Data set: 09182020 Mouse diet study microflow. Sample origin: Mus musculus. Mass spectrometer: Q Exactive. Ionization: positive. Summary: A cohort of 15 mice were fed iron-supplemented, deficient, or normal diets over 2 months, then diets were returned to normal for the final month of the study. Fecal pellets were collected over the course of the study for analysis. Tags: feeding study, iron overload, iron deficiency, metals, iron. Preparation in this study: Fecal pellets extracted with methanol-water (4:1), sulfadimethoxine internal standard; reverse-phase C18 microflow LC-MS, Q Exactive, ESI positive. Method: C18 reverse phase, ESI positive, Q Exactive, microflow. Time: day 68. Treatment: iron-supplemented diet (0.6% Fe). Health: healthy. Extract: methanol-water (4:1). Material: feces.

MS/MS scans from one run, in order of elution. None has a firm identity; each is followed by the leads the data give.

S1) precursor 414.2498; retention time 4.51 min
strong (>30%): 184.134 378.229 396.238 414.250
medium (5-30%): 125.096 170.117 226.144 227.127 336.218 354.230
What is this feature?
Neutral losses: 2 H2O to 378.229, C2H4O2 to 354.230. Tentative formulas, best first: C21H36NO7+, score 0.74. If right, neutral C21H35NO7, [M+H]+. Under C21H36NO7+: fragments: 396.238 C21H34NO6+, 378.229 C21H32NO5+, 354.230 C19H32NO5+, 336.218 C19H30NO4+, 227.127 C12H19O4+, 226.144 C12H20NO3+, 184.134 C10H18NO2+, 170.117 C9H16NO2+, 125.096 C8H13O+.

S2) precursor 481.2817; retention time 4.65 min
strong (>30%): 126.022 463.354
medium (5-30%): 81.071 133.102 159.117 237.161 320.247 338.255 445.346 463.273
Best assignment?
Neutral losses: H2O to 463.273. By mass alone: 159.117 C12H15+.

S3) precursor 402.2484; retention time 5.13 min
strong (>30%): 116.107 [C6H14NO+] 172.133 [C9H18NO2+] 270.207 [C15H28NO3+ (loss of C5H8O4)] 286.165 [C14H24NO5+ (loss of C6H12O2)]
medium (5-30%): 95.086 [C7H11+] 112.112 [C7H14N+] 128.071 [C6H10NO2+] 170.081 [C8H12NO3+] 188.092 [C8H14NO4+] 268.155 [C14H22NO4+ (loss of C6H14O3)]
Which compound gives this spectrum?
Ion formula probably C20H36NO7+.

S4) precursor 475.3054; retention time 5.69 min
strong (>30%): 81.070 [C6H9+] 95.086 [C7H11+] 105.070 [C8H9+] 161.133 [C12H17+] 431.316 [C27H43O4+ (loss of CO2)] 459.309
medium (5-30%): 109.102 [C8H13+] 195.066 [C10H11O4+] 221.154 [C14H21O2+] 237.112 [C13H17O4+]
What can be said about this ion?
C28H43O6+; most likely C28H42O6 as [M+H]+. No structure assigned.
Candidates for C28H42O6 [M+H]+, with the chance of each: Ambruticin, CCC1OC(C(C)=CC(C)C=CC2C(C)C2C=CC2OC(CC(=O)O)CC(O)C2O)CC=C1C: 47%; not listed: 53%
